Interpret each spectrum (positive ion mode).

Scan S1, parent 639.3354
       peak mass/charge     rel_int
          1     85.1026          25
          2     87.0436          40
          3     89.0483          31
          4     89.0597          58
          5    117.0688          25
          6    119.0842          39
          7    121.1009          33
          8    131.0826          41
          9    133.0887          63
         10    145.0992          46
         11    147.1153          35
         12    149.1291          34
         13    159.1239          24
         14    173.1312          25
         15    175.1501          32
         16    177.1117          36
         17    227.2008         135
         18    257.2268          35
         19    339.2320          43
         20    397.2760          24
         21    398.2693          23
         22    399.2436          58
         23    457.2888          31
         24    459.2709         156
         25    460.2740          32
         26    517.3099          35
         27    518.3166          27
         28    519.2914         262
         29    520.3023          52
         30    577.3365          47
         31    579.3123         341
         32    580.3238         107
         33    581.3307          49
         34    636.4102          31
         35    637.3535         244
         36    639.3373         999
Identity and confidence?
Precursor loses C2H4O2 to 579.3123, C6H12O6 to 459.2709. Ion formula probably C31H52NaO12+. This scan alone may not settle the call. Confidence 0.79. RT = 391 s

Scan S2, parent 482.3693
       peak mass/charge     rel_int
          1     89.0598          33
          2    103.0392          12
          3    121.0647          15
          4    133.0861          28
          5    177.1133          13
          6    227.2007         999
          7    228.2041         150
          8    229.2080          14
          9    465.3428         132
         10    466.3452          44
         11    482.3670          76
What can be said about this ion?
Precursor loses NH3 to 465.3428. [M+NH4]+ of C24H48O8; probably CCCCCCCCCCCC(=O)OCCOCCOCCOCCOCCOCCO or a near isomer. Likely class: Fatty Acyls. Confidence 0.77. RT = 382 s.
Ranked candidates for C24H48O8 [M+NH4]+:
  0.77 CCCCCCCCCCCC(=O)OCCOCCOCCOCCOCCOCCO
  0.23 none of these

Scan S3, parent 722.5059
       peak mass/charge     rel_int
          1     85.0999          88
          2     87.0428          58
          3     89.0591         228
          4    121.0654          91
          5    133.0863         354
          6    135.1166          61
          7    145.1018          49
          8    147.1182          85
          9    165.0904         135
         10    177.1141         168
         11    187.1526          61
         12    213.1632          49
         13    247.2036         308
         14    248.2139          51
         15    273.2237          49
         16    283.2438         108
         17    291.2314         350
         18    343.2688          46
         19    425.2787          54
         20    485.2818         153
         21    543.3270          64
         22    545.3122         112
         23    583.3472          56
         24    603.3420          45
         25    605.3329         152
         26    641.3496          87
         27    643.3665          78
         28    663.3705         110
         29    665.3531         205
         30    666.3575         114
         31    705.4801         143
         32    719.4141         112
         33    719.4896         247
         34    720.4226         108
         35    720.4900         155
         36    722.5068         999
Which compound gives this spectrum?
Precursor loses NH3 to 705.4801. The ion is C37H72NO12+. RT = 385 s

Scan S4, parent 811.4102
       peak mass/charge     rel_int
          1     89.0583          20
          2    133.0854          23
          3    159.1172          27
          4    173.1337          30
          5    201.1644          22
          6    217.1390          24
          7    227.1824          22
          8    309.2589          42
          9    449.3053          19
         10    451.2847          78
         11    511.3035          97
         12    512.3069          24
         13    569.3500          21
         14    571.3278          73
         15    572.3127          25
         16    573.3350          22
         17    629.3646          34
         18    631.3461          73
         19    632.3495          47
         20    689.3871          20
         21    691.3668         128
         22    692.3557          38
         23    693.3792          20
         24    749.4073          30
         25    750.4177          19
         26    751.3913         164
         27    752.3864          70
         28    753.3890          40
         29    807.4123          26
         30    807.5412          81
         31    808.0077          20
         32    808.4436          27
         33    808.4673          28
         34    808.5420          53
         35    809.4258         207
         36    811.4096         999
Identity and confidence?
Precursor loses C6H12O6 to 631.3461. Ion formula probably C39H64NaO16+. This scan alone may not settle the call. RT = 390 s

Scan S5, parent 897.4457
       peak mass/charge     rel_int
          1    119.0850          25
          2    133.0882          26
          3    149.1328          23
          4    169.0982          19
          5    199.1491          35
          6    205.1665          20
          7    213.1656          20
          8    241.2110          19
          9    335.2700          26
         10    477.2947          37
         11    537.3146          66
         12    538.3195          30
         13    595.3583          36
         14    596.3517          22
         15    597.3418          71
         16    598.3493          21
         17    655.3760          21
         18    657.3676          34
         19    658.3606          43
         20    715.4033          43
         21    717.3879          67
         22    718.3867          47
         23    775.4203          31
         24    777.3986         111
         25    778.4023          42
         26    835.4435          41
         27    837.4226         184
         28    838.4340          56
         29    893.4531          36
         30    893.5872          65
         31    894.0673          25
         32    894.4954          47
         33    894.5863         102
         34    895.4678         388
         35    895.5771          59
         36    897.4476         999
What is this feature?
Precursor loses C2H4O2 to 837.4226. Ion formula probably C43H70NaO18+. This scan alone may not settle the call. RT = 393 s

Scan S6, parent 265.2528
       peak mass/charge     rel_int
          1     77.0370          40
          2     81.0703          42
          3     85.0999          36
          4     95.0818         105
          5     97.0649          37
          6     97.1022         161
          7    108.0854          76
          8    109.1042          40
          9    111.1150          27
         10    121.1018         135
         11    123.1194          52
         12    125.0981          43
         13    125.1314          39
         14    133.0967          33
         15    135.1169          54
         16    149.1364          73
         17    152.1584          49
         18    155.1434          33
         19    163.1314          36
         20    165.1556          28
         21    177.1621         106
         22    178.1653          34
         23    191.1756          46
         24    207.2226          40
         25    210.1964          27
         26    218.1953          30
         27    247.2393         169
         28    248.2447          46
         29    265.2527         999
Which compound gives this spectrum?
Main product ions: 135.1169 C10H15+, 121.1018 C9H13+, 81.0703 C6H9+. The ion is C18H33O+. RT = 390 s

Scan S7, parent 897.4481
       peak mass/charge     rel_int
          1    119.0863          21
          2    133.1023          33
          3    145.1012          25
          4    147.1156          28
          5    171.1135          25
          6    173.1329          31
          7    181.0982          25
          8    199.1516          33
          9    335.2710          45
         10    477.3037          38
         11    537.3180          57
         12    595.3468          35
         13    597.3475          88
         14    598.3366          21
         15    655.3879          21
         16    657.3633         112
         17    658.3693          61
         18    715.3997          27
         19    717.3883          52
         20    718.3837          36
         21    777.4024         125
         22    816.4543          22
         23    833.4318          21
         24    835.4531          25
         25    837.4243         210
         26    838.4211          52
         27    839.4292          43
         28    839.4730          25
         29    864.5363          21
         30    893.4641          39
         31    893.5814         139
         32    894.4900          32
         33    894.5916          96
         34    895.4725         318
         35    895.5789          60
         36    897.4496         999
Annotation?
Precursor loses C2H4O2 to 837.4243. Ion formula probably C43H70NaO18+. Another ion of the same compound would help confirm this. RT = 394 s

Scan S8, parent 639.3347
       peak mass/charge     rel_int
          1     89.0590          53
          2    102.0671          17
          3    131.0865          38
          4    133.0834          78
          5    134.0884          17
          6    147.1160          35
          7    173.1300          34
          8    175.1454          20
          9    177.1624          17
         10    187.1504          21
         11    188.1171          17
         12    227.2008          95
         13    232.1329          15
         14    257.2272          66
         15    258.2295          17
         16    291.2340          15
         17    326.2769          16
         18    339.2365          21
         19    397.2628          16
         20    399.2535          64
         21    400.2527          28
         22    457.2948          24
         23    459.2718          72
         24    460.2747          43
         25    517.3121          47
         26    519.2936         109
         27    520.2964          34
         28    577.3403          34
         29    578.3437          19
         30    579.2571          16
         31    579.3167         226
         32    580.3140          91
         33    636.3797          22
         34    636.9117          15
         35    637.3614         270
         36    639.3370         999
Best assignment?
Precursor loses C6H12O6 to 459.2718. Ion formula probably C31H52NaO12+. This scan alone may not settle the call. Confidence 0.79. RT = 393 s

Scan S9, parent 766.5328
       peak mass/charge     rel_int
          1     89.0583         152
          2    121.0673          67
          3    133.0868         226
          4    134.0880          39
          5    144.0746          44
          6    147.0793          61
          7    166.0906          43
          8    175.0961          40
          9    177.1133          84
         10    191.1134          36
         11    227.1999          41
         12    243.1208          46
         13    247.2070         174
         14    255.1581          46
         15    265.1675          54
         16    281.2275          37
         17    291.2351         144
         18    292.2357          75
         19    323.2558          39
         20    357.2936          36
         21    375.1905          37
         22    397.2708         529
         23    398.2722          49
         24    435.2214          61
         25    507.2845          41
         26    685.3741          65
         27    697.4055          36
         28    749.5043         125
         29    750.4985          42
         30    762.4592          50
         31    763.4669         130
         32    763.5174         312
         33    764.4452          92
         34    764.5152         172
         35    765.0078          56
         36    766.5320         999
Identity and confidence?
Precursor loses NH3 to 749.5043. Ion formula probably C39H76NO13+. This scan alone may not settle the call. RT = 385 s

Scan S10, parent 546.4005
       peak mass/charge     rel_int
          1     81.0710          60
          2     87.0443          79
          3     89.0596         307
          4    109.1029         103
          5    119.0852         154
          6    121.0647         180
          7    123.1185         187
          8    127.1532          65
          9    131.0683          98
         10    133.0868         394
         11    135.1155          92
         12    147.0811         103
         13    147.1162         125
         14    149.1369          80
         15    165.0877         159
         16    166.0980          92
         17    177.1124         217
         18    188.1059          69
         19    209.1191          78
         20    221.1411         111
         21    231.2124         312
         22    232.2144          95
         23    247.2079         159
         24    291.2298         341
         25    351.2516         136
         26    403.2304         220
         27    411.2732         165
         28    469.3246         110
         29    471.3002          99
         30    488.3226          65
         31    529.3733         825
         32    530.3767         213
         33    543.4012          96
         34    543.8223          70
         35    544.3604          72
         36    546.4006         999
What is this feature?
Precursor loses NH3 to 529.3733. Assigned ions: 529.3733 C29H53O8+, 147.1162 C11H15+, 147.0811 C10H11O+, 121.0647 C8H9O+, 119.0852 C9H11+, 87.0443 C4H7O2+. Ion C29H56NO8+, likely [M+NH4]+ of C29H52O8; structure open. RT = 389 s

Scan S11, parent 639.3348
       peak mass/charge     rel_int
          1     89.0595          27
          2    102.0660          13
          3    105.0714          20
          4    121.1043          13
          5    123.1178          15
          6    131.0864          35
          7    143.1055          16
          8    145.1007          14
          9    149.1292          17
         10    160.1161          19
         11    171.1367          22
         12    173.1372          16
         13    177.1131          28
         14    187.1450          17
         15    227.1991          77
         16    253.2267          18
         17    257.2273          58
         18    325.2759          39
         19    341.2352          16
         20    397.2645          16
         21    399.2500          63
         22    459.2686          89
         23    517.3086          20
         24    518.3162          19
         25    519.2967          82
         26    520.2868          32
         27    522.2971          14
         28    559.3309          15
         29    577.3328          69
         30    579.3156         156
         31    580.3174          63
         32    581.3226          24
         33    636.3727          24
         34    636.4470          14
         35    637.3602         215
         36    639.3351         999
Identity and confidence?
Ion formula probably C31H52NaO12+. This scan alone may not settle the call. RT = 394 s

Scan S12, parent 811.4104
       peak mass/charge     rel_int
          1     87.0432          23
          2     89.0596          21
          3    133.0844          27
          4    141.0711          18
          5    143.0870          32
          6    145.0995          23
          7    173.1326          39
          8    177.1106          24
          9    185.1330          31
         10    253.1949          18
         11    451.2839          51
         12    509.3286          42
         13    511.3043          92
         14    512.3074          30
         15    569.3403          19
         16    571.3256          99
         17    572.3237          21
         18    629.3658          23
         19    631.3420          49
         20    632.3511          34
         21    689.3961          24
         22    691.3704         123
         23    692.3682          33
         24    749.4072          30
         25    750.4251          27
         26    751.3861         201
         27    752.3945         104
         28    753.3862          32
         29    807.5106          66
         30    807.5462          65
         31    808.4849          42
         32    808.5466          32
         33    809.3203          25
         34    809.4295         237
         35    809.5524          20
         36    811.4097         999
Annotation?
Ion formula probably C39H64NaO16+. This scan alone may not settle the call. RT = 391 s

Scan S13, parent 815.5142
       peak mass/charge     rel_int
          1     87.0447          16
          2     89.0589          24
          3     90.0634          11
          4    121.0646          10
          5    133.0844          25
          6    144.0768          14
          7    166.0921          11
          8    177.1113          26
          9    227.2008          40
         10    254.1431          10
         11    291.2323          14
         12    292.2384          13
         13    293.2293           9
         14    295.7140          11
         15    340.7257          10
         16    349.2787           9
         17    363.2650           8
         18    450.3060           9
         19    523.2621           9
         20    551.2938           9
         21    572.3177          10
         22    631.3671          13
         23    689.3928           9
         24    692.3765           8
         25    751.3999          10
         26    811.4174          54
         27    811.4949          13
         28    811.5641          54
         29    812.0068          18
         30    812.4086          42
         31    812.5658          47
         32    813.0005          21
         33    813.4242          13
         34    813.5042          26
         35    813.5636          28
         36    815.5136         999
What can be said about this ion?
Ion formula probably C41H76NaO14+. Another ion of the same compound would help confirm this. RT = 384 s

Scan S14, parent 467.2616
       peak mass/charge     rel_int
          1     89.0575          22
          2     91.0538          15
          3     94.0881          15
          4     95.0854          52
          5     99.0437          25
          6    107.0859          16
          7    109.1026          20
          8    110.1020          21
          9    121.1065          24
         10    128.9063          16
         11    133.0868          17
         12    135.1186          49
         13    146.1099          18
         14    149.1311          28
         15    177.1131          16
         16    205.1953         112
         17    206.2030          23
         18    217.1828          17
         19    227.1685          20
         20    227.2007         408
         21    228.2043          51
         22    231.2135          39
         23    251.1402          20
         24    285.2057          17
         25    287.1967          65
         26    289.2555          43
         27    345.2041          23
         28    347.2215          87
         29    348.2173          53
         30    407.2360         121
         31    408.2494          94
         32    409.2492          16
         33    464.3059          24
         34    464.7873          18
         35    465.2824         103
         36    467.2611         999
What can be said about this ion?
Precursor loses C6H12O6 to 287.1967. Ion C23H40NaO8+, likely [M+Na]+ of C23H40O8; structure open. Confidence 0.78. RT = 384 s

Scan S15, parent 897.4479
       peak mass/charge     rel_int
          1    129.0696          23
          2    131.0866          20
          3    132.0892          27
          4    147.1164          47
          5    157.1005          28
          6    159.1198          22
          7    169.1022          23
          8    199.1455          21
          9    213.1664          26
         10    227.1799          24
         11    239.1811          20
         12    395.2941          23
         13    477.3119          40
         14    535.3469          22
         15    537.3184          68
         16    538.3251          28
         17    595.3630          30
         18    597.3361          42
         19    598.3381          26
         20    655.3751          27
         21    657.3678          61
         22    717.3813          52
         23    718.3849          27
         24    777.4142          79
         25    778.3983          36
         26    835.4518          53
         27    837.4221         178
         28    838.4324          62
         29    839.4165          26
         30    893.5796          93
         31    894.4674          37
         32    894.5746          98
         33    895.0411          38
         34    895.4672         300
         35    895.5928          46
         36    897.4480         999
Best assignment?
Precursor loses C6H12O6 to 717.3813. Ion formula probably C43H70NaO18+. This scan alone may not settle the call. RT = 394 s

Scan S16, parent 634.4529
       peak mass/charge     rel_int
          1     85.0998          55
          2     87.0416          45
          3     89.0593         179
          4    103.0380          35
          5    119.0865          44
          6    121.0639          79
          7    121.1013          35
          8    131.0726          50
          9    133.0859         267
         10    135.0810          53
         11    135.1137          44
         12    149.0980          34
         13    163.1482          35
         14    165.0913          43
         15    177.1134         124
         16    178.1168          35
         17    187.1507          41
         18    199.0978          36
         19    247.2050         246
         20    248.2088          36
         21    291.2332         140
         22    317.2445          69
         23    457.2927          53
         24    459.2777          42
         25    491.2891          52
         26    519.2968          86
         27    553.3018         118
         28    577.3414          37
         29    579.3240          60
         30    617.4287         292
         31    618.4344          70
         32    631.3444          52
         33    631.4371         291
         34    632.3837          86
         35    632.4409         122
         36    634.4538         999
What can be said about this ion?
The ion is C33H64NO10+. This scan alone may not settle the call. RT = 385 s

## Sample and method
Organism: Homo sapiens
Mass spectrometer: maXis
Preparation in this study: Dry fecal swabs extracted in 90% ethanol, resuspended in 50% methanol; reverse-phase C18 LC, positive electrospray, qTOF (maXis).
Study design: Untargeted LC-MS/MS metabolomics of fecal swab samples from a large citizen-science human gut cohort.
Clinical group: healthy
Material: feces
Extract: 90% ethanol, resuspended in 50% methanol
Study: AmericanGut3K dataset
